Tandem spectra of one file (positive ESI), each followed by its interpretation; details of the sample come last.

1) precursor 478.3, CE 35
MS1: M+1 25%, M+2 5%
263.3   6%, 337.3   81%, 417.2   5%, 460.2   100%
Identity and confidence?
Best ion formula, uncertain: C23H45NO7P+. This spectrum alone may not be enough to confirm it. It comes off at 4820 s.

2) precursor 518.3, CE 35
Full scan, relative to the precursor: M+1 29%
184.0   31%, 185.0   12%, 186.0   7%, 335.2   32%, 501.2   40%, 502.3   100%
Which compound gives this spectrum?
Best ion formula, uncertain: C26H49NO7P+. This spectrum alone may not be enough to confirm it. It comes off at 4681 s.

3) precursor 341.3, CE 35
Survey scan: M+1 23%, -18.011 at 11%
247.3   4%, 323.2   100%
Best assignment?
Best ion formula, uncertain: C23H33O2+. This spectrum alone may not be enough to confirm it. It comes off at 4820 s.

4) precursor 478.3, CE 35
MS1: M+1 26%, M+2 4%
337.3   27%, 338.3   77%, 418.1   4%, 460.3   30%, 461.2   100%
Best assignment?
Best ion formula, uncertain: C23H45NO7P+. This spectrum alone may not be enough to confirm it. It comes off at 4816 s.

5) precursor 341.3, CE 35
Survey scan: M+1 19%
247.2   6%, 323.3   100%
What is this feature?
Best ion formula, uncertain: C23H33O2+. This spectrum alone may not be enough to confirm it. It comes off at 4762 s.

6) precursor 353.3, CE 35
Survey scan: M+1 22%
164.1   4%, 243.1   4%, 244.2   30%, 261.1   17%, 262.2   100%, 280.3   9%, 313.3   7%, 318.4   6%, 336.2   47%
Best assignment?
Best ion formula, uncertain: C21H37O4+. This spectrum alone may not be enough to confirm it. It comes off at 4855 s.

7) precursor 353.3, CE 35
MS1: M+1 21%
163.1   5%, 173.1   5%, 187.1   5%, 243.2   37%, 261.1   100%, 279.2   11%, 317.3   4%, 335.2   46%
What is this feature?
Best ion formula, uncertain: C21H37O4+. This spectrum alone may not be enough to confirm it. It comes off at 4842 s.

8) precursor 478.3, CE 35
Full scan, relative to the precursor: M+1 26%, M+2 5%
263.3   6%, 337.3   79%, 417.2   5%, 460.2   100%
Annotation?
Best ion formula, uncertain: C23H45NO7P+. This spectrum alone may not be enough to confirm it. It comes off at 4790 s.

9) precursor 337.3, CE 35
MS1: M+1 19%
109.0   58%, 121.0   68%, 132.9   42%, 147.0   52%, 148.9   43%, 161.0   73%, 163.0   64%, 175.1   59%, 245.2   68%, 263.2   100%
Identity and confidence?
Best ion formula, uncertain: C21H37O3+. This spectrum alone may not be enough to confirm it. It comes off at 4710 s.

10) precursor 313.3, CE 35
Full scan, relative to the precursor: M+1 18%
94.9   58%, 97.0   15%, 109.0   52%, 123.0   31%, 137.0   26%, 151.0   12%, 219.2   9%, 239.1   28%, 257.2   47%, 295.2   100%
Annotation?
Best ion formula, uncertain: C19H37O3+. This spectrum alone may not be enough to confirm it. It comes off at 4774 s.

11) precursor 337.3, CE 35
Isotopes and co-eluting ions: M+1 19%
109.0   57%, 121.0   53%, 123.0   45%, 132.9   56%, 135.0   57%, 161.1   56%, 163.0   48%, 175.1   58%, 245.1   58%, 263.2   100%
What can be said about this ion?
Best ion formula, uncertain: C21H37O3+. This spectrum alone may not be enough to confirm it. It comes off at 4705 s.

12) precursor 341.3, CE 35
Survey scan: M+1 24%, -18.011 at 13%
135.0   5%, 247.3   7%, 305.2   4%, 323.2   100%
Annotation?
Best ion formula, uncertain: C23H33O2+. This spectrum alone may not be enough to confirm it. It comes off at 4701 s.

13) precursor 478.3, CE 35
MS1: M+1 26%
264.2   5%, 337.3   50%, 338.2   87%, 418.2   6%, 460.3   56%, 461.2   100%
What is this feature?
Best ion formula, uncertain: C23H45NO7P+. This spectrum alone may not be enough to confirm it. It comes off at 4808 s.

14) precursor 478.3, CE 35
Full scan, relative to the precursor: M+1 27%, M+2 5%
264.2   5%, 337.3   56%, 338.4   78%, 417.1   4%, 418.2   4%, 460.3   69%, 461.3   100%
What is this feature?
Best ion formula, uncertain: C23H45NO7P+. This spectrum alone may not be enough to confirm it. Confidence 0.77. It comes off at 4787 s.

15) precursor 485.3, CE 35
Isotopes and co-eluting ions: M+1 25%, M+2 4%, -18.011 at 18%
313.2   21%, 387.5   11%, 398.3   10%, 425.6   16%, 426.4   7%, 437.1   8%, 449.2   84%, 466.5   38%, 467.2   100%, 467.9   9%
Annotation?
Best ion formula, uncertain: C22H46O9P+. This spectrum alone may not be enough to confirm it. It comes off at 4787 s.

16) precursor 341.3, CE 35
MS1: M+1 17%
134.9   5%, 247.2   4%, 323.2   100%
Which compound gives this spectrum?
Best ion formula, uncertain: C23H33O2+. This spectrum alone may not be enough to confirm it. It comes off at 4765 s.

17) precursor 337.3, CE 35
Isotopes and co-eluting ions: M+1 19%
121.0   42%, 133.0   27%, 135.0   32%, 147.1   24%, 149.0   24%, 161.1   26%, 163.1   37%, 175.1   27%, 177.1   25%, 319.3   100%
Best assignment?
Best ion formula, uncertain: C21H37O3+. This spectrum alone may not be enough to confirm it. It comes off at 4809 s.

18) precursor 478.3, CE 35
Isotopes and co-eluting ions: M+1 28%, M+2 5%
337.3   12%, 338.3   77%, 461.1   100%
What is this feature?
Best ion formula, uncertain: C23H45NO7P+. This spectrum alone may not be enough to confirm it. It comes off at 4777 s.

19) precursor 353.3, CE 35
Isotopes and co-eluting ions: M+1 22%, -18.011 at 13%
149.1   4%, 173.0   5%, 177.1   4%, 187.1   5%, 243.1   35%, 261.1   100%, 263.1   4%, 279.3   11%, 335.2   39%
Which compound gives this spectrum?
Best ion formula, uncertain: C21H37O4+. This spectrum alone may not be enough to confirm it. It comes off at 4838 s.

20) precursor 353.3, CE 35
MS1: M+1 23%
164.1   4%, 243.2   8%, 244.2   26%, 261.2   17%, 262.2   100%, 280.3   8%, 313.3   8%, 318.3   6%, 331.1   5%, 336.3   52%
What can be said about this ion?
Best ion formula, uncertain: C21H37O4+. This spectrum alone may not be enough to confirm it. It comes off at 4852 s.

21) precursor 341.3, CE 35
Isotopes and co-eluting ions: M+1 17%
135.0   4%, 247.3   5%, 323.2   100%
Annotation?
Best ion formula, uncertain: C23H33O2+. This spectrum alone may not be enough to confirm it. It comes off at 4741 s.

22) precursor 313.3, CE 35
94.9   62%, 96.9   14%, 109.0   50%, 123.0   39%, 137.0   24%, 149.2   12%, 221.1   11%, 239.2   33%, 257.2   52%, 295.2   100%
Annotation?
Best ion formula, uncertain: C19H37O3+. This spectrum alone may not be enough to confirm it. It comes off at 4769 s.

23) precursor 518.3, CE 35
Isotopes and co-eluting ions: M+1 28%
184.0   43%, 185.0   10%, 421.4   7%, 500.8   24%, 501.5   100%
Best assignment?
Best ion formula, uncertain: C26H49NO7P+. This spectrum alone may not be enough to confirm it. It comes off at 4778 s.

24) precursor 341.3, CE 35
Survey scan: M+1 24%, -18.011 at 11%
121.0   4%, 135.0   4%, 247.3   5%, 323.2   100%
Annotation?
Best ion formula, uncertain: C23H33O2+. This spectrum alone may not be enough to confirm it. It comes off at 4768 s.

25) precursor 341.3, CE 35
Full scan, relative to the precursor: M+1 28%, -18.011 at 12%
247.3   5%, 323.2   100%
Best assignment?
Best ion formula, uncertain: C23H33O2+. This spectrum alone may not be enough to confirm it. Confidence 0.81. It comes off at 4862 s.

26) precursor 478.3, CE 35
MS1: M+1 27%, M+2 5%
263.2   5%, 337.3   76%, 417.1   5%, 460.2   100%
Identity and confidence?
Best ion formula, uncertain: C23H45NO7P+. This spectrum alone may not be enough to confirm it. It comes off at 4787 s.

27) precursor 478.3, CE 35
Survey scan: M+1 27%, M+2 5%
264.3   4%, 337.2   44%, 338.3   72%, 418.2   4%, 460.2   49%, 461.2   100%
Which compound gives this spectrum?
Best ion formula, uncertain: C23H45NO7P+. This spectrum alone may not be enough to confirm it. It comes off at 4782 s.

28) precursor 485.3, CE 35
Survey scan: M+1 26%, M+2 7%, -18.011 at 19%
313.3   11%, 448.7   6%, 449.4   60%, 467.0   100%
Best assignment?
Best ion formula, uncertain: C22H46O9P+. This spectrum alone may not be enough to confirm it. It comes off at 4812 s.

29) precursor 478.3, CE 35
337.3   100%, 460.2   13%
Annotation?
Best ion formula, uncertain: C23H45NO7P+. This spectrum alone may not be enough to confirm it. It comes off at 4763 s.

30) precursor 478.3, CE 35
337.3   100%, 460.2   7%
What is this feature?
Best ion formula, uncertain: C23H45NO7P+. This spectrum alone may not be enough to confirm it. Confidence 0.77. It comes off at 4766 s.

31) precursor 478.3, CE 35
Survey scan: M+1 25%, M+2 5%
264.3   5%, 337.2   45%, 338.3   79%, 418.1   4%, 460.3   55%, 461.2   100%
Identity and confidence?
Best ion formula, uncertain: C23H45NO7P+. This spectrum alone may not be enough to confirm it. It comes off at 4812 s.

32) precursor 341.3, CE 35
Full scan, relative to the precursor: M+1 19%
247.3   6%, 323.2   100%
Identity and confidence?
Best ion formula, uncertain: C23H33O2+. This spectrum alone may not be enough to confirm it. Confidence 0.81. It comes off at 4730 s.

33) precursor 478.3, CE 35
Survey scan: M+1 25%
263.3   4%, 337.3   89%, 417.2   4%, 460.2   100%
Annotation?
Best ion formula, uncertain: C23H45NO7P+. This spectrum alone may not be enough to confirm it. It comes off at 4824 s.

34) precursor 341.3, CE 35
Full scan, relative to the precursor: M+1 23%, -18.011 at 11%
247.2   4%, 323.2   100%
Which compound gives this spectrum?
Best ion formula, uncertain: C23H33O2+. This spectrum alone may not be enough to confirm it. Confidence 0.80. It comes off at 4825 s.

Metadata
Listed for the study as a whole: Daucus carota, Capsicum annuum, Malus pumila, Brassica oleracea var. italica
Acquired on: LTQ-FT (Thermo Fisher Scientific)
This injection: tissue: stalk and floret; isolate: KDRI2022_SE62_KP002; organism: Brassica oleracea var. italica
Title: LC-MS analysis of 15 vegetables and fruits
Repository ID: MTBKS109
